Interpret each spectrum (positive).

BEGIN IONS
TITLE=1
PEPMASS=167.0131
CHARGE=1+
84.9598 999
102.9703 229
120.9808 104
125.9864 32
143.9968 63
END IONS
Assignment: Likely inorganic or metal-containing ion. Retention 8.0 min.

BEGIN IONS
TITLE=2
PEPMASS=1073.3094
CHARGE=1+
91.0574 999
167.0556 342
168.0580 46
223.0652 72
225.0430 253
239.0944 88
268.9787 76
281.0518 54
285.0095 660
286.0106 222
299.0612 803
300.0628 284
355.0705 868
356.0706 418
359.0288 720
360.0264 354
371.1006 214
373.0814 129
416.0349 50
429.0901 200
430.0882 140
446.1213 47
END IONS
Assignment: Likely siloxane background ion. Retention 7.5 min.

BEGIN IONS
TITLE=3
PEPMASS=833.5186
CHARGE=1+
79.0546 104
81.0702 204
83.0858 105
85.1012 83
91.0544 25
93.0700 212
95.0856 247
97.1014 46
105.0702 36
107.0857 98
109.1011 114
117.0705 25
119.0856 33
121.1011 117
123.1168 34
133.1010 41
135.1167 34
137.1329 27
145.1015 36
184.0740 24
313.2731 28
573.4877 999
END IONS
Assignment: Tentatively the lipid PI 34:3 (C43H77O13P, [M+H]+). Retention 5.2 min.
Peak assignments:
79.0546 = C6H7+
81.0702 = C6H9+
83.0858 = C6H11+
85.1012 = C6H13+
93.0700 = C7H9+
95.0856 = C7H11+
97.1014 = C7H13+
107.0857 = C8H11+
109.1011 = C8H13+
121.1011 = C9H13+
133.1010 = C10H13+
573.4877 = C37H65O4+

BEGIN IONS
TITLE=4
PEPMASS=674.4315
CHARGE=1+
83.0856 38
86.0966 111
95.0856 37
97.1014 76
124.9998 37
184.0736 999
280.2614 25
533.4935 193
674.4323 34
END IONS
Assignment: Low-mass fragments fit 97.1014 C7H13+, 86.0966 C5H12N+. Formula: undetermined. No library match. Retention 5.4 min.

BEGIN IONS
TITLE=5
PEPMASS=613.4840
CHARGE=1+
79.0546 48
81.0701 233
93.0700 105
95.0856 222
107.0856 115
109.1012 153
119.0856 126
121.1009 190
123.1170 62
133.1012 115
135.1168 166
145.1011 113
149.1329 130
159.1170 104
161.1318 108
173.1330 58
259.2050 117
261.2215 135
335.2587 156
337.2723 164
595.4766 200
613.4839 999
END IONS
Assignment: Best ion formula, uncertain: C39H65O5+. Retention 7.7 min.
Peak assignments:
79.0546 = C6H7+
81.0701 = C6H9+
93.0700 = C7H9+
95.0856 = C7H11+
107.0856 = C8H11+
109.1012 = C8H13+
119.0856 = C9H11+
121.1009 = C9H13+
123.1170 = C9H15+
133.1012 = C10H13+
135.1168 = C10H15+
145.1011 = C11H13+
149.1329 = C11H17+
159.1170 = C12H15+
161.1318 = C12H17+
173.1330 = C13H17+
259.2050 = C18H27O+
261.2215 = C18H29O+
335.2587 = C21H35O3+
613.4839 = C39H65O5+ (precursor)

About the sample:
Organism or sample type: Cucumis melo
Acquired on: Q Exactive
This injection: material: leaf 1; treatment: Bacillus FZB42
Title: bacterized plants
MassIVE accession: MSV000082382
